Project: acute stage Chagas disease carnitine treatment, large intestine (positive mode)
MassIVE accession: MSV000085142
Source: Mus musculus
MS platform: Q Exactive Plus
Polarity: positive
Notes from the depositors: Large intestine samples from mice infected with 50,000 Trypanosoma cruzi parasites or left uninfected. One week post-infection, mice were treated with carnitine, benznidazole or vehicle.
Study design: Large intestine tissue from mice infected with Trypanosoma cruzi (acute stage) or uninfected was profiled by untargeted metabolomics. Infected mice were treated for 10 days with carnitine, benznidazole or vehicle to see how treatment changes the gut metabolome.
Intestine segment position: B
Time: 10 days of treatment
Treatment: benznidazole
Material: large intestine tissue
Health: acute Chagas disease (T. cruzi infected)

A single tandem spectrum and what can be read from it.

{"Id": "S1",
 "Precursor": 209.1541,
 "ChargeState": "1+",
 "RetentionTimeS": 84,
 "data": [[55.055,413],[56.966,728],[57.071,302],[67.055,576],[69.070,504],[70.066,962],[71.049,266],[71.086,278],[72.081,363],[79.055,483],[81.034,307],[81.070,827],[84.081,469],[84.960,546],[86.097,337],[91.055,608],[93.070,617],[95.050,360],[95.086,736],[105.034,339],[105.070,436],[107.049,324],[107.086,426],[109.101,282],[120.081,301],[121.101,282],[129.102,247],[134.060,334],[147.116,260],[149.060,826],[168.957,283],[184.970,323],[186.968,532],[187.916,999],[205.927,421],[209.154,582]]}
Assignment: Fragments with one fitting formula: 121.101 C9H13+, 109.101 C8H13+, 107.086 C8H11+, 105.070 C8H9+, 95.086 C7H11+, 95.050 C6H7O+, 93.070 C7H9+, 91.055 C7H7+, 86.097 C5H12N+, 81.070 C6H9+, 81.034 C5H5O+, 79.055 C6H7+, 72.081 C4H10N+, 71.086 C5H11+, 71.049 C4H7O+, 69.070 C5H9+, 67.055 C5H7+, 57.071 C4H9+, 55.055 C4H7+. Commonly read as 91.055 (benzyl or tropylium), 86.097 (leucine or isoleucine immonium), though other structures fit. No formula scored well. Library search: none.
